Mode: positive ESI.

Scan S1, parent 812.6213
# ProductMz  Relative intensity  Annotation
71.086  281  C5H11+
85.101  186  C6H13+
151.110  76
209.118  60
253.183  175  C18H23N+•
503.333  185
516.279  115  C23H43NNaO10+
541.202  75
650.586  113
812.617  1000  precursor
Annotation?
Ion formula probably C44H87NNaO10+. This scan alone may not settle the call. It comes off at 688 s.

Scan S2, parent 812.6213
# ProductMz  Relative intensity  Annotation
230.150  17
246.122  57
533.419  18  C31H58NaO5+
604.532  32
605.488  12
627.447  13  C33H64NaO9+
633.570  16
712.435  11
785.589  15
812.623  1000  precursor
Annotation?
Tentatively the lipid HexCer 38:0;O4 (C44H87NO10, [M+Na]+). This scan alone may not settle the call. It comes off at 689 s.

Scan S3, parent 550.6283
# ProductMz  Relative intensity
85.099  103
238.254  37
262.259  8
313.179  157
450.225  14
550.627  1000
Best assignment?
The ion is C38H80N+. It comes off at 689 s.

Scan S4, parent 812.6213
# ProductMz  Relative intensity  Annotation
466.311  48  C24H45NNaO6+
646.438  10
812.621  1000  precursor
What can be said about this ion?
Tentatively the lipid HexCer 38:0;O4 (C44H87NO10, [M+Na]+). This scan alone may not settle the call. It comes off at 690 s.

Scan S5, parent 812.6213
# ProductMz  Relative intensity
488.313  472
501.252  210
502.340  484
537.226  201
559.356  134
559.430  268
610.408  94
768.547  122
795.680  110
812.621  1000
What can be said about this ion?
Ion formula probably C44H87NNaO10+. This scan alone may not settle the call. It comes off at 690 s.

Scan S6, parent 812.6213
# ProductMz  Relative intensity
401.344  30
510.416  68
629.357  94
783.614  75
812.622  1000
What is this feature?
Ion formula probably C44H87NNaO10+. This scan alone may not settle the call. It comes off at 692 s.

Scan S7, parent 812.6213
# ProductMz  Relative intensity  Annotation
69.071  224
370.238  126  C23H32NO3+
386.270  79  C24H36NO3+
504.338  116
518.307  316
532.330  118
632.559  141  C38H75NNaO4+
713.586  119  C40H82NaO8+ (C4H5NO2 lost)
794.602  81
812.621  1000  precursor
Identity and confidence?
Tentatively the lipid HexCer 38:0;O4 (C44H87NO10, [M+Na]+). This scan alone may not settle the call. It comes off at 692 s.

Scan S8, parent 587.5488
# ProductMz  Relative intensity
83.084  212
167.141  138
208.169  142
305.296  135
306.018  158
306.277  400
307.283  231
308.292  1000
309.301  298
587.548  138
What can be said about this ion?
Ion formula probably C38H71N2O2+. It comes off at 693 s.

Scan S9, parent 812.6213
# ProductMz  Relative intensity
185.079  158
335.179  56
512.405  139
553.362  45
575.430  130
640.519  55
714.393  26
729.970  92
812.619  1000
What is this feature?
Ion formula probably C44H87NNaO10+. This scan alone may not settle the call. It comes off at 694 s.

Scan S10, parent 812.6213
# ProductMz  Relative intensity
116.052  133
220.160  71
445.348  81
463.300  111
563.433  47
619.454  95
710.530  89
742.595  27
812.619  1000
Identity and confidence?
Ion formula probably C44H87NNaO10+. This scan alone may not settle the call. It comes off at 694 s.

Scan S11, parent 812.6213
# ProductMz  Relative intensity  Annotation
57.069  642  C4H9+
83.086  587  C6H11+
109.103  325
201.126  624
281.054  73
410.270  142  C26H36NO3+
503.329  225
618.442  123
648.425  75
812.619  1000  precursor
Which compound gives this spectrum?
Tentatively the lipid HexCer 38:0;O4 (C44H87NO10, [M+Na]+). This scan alone may not settle the call. It comes off at 694 s.

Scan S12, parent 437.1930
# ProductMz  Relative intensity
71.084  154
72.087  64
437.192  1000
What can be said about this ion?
Ion formula probably C24H30NaO6+. This scan alone may not settle the call. It comes off at 695 s.

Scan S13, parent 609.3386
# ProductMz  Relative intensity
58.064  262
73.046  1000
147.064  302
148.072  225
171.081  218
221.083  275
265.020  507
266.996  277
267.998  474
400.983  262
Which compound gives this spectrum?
Ion formula probably C34H50NaO8+. This scan alone may not settle the call. Much of the strong signal is not assigned to this ion. It comes off at 696 s.

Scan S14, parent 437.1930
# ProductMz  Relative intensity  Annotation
123.116  344  C9H15+
371.164  91
437.193  1000  precursor
What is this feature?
Ion formula probably C24H30NaO6+. This scan alone may not settle the call. It comes off at 697 s.

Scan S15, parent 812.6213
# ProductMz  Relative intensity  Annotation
117.091  319  C6H13O2+
141.127  317  C9H17O+
221.140  100
812.617  1000  precursor
What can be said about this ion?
Tentatively the lipid HexCer 38:0;O4 (C44H87NO10, [M+Na]+). This scan alone may not settle the call. It comes off at 697 s.

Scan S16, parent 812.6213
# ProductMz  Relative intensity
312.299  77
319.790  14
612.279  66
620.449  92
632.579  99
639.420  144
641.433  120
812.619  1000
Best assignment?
Ion formula probably C44H87NNaO10+. This scan alone may not settle the call. It comes off at 697 s.

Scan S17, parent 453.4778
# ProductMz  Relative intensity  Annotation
187.230  46
214.252  228  C14H32N+
215.258  11
242.261  31
242.284  60  C16H36N+
453.478  1000  precursor
What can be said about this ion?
Ion formula probably C29H61N2O+. It comes off at 698 s.
Possible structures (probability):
1,3-di(tetradecyl)urea, CCCCCCCCCCCCCCNC(=O)NCCCCCCCCCCCCCC as [M+H]+: 9%
2-[dodecanoyl(methyl)amino]ethyl-dodecyl-dimethylazanium, CCCCCCCCCCCC[N+](C)(C)CCN(C)C(=O)CCCCCCCCCCC as [M]+: 6%
none of these: 85%

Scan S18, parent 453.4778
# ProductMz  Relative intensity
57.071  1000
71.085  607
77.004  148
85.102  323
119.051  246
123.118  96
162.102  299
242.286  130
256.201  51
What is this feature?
The ion is C29H61N2O+. This scan alone may not settle the call. It comes off at 698 s.

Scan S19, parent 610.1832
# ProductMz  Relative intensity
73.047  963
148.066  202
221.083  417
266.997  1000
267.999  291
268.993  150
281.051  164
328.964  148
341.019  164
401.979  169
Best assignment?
Reads as siloxane background ion. It comes off at 698 s.

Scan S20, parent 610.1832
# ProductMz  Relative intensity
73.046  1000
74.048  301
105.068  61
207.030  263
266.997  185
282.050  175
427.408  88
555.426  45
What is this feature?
Reads as siloxane background ion. This scan alone may not settle the call. It comes off at 698 s.

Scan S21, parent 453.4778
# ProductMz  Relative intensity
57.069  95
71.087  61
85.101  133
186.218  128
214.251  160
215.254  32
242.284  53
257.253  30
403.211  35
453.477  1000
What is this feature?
Ion formula probably C29H61N2O+. This scan alone may not settle the call. It comes off at 699 s.

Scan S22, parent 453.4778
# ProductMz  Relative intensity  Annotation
55.055  174  C4H7+
57.070  1000  C4H9+
69.070  116  C5H9+
188.142  107
203.801  58
What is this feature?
Ion formula probably C29H61N2O+. It comes off at 699 s.
Possible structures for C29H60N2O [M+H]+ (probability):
26-methylheptacosylurea, CC(C)CCCCCCCCCCCCCCCCCCCCCCCCCNC(N)=O: 11%
octacosylurea, CCCCCCCCCCCCCCCCCCCCCCCCCCCCNC(N)=O: 4%
none of these: 85%

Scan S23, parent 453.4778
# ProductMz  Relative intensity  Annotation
57.070  98  C4H9+
71.086  101  C5H11+
97.101  18  C7H13+
186.221  129  C12H28N+
188.232  30
214.251  48
242.283  74  C16H36N+
453.477  1000  precursor
Annotation?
Likely 1-dodecyl-3-hexadecylurea, CCCCCCCCCCCCCCCCNC(=O)NCCCCCCCCCCCC or a close isomer (C29H60N2O, [M+H]+). Likely class: Organic carbonic acids and derivatives. It comes off at 700 s.
Possible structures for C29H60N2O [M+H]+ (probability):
1-dodecyl-3-hexadecylurea, CCCCCCCCCCCCCCCCNC(=O)NCCCCCCCCCCCC: 72%
none of these: 28%

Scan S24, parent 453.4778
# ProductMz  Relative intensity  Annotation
57.070  108  C4H9+
71.084  12
186.221  100  C12H28N+
187.225  20
189.130  33
214.251  69
215.258  14
242.283  118  C16H36N+
243.285  7
453.478  1000  precursor
What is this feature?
Likely 1-dodecyl-3-hexadecylurea, CCCCCCCCCCCCCCCCNC(=O)NCCCCCCCCCCCC or a close isomer (C29H60N2O, [M+H]+). Likely class: Organic carbonic acids and derivatives. It comes off at 701 s.
Possible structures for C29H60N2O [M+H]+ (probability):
1-dodecyl-3-hexadecylurea, CCCCCCCCCCCCCCCCNC(=O)NCCCCCCCCCCCC: 73%
none of these: 27%

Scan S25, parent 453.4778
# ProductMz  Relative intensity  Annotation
57.070  1000  C4H9+
58.073  312
61.040  148
71.084  81
72.089  32
89.059  34
281.216  78
Which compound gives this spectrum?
Tentatively 1-dodecyl-3-hexadecylurea, CCCCCCCCCCCCCCCCNC(=O)NCCCCCCCCCCCC or a related isomer (C29H60N2O, [M+H]+). Likely class: Organic carbonic acids and derivatives. This scan alone may not settle the call. It comes off at 701 s.
Possible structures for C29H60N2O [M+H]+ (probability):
1-dodecyl-3-hexadecylurea, CCCCCCCCCCCCCCCCNC(=O)NCCCCCCCCCCCC: 69%
none of these: 31%

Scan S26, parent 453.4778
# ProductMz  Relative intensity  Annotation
57.069  35  C4H9+
71.086  20  C5H11+
85.100  26  C6H13+
158.191  10
186.221  40  C12H28N+
214.252  28
242.284  121  C16H36N+
243.290  14
453.478  1000  precursor
Which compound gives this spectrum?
Likely 1-dodecyl-3-hexadecylurea, CCCCCCCCCCCCCCCCNC(=O)NCCCCCCCCCCCC or a close isomer (C29H60N2O, [M+H]+). Likely class: Organic carbonic acids and derivatives. It comes off at 702 s.
Possible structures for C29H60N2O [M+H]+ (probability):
1-dodecyl-3-hexadecylurea, CCCCCCCCCCCCCCCCNC(=O)NCCCCCCCCCCCC: 73%
none of these: 27%

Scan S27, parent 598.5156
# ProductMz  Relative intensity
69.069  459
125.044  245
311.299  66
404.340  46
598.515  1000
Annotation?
Ion formula probably C37H69NNaO3+. Another ion of the same compound would help confirm this. It comes off at 703 s.

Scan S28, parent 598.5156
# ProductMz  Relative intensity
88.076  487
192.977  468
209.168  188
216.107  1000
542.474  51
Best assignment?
Ion formula probably C37H69NNaO3+. Another ion of the same compound would help confirm this. Much of the strong signal is not assigned to this ion. It comes off at 703 s.

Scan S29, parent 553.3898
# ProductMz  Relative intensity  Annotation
129.089  39
263.200  71  C17H27O2+
264.200  73
282.277  31
299.278  34
313.180  1000  C15H30NaO3S+
314.184  163
553.391  529  precursor
Best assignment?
Ion formula probably C30H58NaO5S+. It comes off at 704 s.
Possible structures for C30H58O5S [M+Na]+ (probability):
Didodecyl 3,3'-sulphinylbispropionate, CCCCCCCCCCCCOC(=O)CC[S+]([O-])CCC(=O)OCCCCCCCCCCCC: 21%
none of these: 79%

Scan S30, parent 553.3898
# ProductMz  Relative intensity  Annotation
57.069  51  C4H9+
263.197  71  C15H28NaO2+
313.180  1000  C15H30NaO3S+
314.184  158
315.178  82
553.390  758  precursor
Annotation?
Ion C30H58NaO5S+, likely [M+Na]+ of C30H58O5S; structure open. It comes off at 705 s.
Possible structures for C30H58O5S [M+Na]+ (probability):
Didodecyl 3,3'-sulphinylbispropionate, CCCCCCCCCCCCOC(=O)CC[S+]([O-])CCC(=O)OCCCCCCCCCCCC: 22%
none of these: 78%

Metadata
Organism: Tunicata
Instrument: 6545 Q-TOF LC/MS
Preparation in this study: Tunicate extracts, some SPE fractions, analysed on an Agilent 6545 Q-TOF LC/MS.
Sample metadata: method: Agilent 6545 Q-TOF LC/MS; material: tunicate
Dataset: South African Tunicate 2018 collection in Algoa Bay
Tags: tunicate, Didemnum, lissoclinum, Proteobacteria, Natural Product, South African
